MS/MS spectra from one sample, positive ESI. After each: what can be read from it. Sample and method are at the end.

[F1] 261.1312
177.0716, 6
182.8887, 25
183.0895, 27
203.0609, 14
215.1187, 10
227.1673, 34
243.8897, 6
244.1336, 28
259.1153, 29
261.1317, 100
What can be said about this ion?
Best ion formula, uncertain: C10H22NaO6+. Another ion of the same compound would help confirm this. Retention time: 560 s.

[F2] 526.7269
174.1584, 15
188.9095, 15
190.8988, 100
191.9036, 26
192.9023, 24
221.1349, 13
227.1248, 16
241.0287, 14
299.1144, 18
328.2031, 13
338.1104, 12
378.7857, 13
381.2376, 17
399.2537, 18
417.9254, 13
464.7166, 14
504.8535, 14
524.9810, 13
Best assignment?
Reads as inorganic or metal-containing ion. A better scan would help confirm this. (p = 0.78). Retention time: 557 s.

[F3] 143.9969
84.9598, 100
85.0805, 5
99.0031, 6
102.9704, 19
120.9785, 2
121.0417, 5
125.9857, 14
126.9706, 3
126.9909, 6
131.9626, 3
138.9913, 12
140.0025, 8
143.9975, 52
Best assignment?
Reads as inorganic or metal-containing ion. (p = 0.80). Retention time: 601 s.

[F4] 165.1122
106.9049, 6
124.0874, 22 [C6H10N3+]
148.0858, 16 [C8H10N3+]
165.1134, 100 [C8H13N4+ (precursor)]
Which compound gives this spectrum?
Best ion formula, uncertain: C8H13N4+. (p = 0.53). Retention time: 596 s.

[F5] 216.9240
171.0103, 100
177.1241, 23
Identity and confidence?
Reads as salt cluster ion (C2O2ClF3Na3+). A better scan would help confirm this. (p = 0.95). Retention time: 572 s.

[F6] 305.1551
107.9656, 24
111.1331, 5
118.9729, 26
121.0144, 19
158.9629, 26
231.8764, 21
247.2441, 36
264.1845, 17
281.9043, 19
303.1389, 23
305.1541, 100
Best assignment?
Best ion formula, uncertain: C16H22ClN4+. A better scan would help confirm this. Some main peaks are unassigned, so the spectrum may be mixed. Retention time: 567 s.

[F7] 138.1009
97.0744, 28 [C5H9N2+]
118.9558, 3
121.0778, 25 [C7H9N2+]
122.0952, 25
138.1035, 100 [C7H12N3+ (precursor)]
Which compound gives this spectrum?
Best ion formula, uncertain: C7H12N3+. A better scan would help confirm this. (p = 0.90). Retention time: 596 s.

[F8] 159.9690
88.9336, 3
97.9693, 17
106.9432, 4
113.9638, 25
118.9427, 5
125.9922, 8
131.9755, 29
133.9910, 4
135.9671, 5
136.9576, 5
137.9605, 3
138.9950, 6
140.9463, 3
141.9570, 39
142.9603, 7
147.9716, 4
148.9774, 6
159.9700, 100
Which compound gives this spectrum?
Reads as inorganic or metal-containing ion. (p = 0.80). Retention time: 601 s.

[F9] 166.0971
80.9498, 10
81.0677, 8
123.0929, 10 [C7H11N2+]
124.0855, 41 [C6H10N3+]
125.0708, 12 [C6H9N2O+]
125.0870, 8
148.0889, 11 [C8H10N3+]
166.0978, 100 [C8H12N3O+ (precursor)]
Annotation?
Likely formula C8H11N3O ([M+H]+, ion C8H12N3O+). (p = 0.84). Retention time: 553 s.
Candidates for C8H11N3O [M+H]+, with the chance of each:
  0.08 CC(=O)Nc1ccc(C)c(N)n1 (in silico)
  0.04 CC(=O)Nc1cc(C)cc(N)n1 (in silico)
  0.03 CC(=O)Nc1nc(N)ccc1C (in silico)
  0.85 none of these

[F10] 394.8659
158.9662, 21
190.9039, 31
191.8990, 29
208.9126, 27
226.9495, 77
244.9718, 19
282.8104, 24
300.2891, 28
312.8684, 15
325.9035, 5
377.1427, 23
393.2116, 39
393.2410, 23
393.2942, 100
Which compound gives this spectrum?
Reads as inorganic or metal-containing ion. A better scan would help confirm this. (p = 0.76). Retention time: 595 s.

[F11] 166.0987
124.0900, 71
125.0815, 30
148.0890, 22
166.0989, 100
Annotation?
The ion is C8H12N3O+. A better scan would help confirm this. Retention time: 589 s.

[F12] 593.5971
112.0394, 9 [C5H6NO2+]
133.0838, 9
175.1341, 9
214.0832, 13
307.3570, 8
309.3247, 13 [C20H41N2+]
310.3115, 100 [C20H40NO+]
311.3061, 39 [C19H39N2O+]
321.2326, 8
327.3327, 26
328.3360, 7
337.3772, 7
340.3532, 7
351.1752, 9
496.3115, 14
533.4198, 7
591.5690, 7
593.6028, 35 [C38H77N2O2+ (precursor)]
Best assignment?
Best ion formula, uncertain: C38H77N2O2+. (p = 0.58). Retention time: 568 s.
Candidates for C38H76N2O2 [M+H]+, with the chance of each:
  0.43 CCCCCCCCCCCCCCCCCC(=O)NCCNC(=O)CCCCCCCCCCCCCCCCC
  0.57 none of these

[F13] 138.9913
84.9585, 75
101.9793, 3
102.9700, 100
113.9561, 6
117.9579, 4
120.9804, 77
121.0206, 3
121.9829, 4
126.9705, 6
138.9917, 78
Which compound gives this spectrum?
Reads as calcium adduct ion (CaCH7O5+). (p = 0.79). Retention time: 601 s.

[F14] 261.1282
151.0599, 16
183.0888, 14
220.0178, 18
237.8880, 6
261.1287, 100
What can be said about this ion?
Best ion formula, uncertain: C10H22NaO6+. Another ion of the same compound would help confirm this. Retention time: 557 s.

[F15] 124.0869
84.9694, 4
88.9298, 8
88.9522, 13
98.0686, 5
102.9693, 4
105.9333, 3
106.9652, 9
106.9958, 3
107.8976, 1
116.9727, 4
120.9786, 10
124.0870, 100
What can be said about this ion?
Best ion formula, uncertain: C6H10N3+. A better scan would help confirm this. Retention time: 599 s.

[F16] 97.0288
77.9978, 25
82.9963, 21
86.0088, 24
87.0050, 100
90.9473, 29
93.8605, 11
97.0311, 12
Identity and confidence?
Best ion formula, uncertain: C5H5O2+. A better scan would help confirm this. Some main peaks are unassigned, so the spectrum may be mixed. Retention time: 600 s.

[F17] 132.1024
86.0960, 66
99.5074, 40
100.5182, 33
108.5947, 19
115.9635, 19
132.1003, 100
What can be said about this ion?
Likely formula C6H13NO2 ([M+H]+, ion C6H14NO2+). Retention time: 575 s.

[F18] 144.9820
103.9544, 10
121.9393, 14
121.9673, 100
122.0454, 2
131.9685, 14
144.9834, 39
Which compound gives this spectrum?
Reads as inorganic or metal-containing ion. (p = 0.80). Retention time: 558 s.

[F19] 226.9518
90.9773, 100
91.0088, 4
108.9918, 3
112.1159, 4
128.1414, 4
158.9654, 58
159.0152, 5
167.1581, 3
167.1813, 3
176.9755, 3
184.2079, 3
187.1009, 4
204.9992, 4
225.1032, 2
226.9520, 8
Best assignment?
Reads as salt cluster ion (C3H3O6Na4+). A better scan would help confirm this. (p = 0.95). Retention time: 597 s.

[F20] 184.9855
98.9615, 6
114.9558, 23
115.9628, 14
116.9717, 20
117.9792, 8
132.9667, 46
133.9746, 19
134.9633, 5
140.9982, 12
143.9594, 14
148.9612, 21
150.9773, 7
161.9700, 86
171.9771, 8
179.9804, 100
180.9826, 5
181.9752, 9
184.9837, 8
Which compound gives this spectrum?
Reads as inorganic or metal-containing ion. (p = 0.80). Retention time: 599 s.

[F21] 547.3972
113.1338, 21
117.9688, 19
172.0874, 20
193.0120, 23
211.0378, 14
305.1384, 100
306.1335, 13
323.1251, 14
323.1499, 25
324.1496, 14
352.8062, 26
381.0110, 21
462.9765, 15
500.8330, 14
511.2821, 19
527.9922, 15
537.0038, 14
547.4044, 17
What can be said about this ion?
The ion is C33H55O6+. A better scan would help confirm this. Retention time: 584 s.

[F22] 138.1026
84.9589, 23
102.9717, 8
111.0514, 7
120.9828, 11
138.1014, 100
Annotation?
Best ion formula, uncertain: C7H12N3+. A better scan would help confirm this. Retention time: 598 s.

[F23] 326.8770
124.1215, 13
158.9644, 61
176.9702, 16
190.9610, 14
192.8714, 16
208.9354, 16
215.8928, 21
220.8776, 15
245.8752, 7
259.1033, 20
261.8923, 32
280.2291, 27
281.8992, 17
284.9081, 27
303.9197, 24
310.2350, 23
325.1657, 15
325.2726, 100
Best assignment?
Reads as inorganic or metal-containing ion. A better scan would help confirm this. (p = 0.73). Retention time: 572 s.

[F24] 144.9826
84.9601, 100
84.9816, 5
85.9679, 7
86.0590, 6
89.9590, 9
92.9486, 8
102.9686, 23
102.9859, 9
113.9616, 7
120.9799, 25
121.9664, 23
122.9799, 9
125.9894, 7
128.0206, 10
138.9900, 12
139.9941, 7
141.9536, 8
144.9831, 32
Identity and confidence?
Reads as inorganic or metal-containing ion. (p = 0.80). Retention time: 599 s.

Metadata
Sample origin: Homo sapiens
MS platform: maXis
Method: C18 reverse phase, ESI positive, maXis
Extract: ethanol-water 1:1
Clinical group: healthy
Material: facial skin swab
Study: Shiseido skin samples
Tags: skin, beauty products
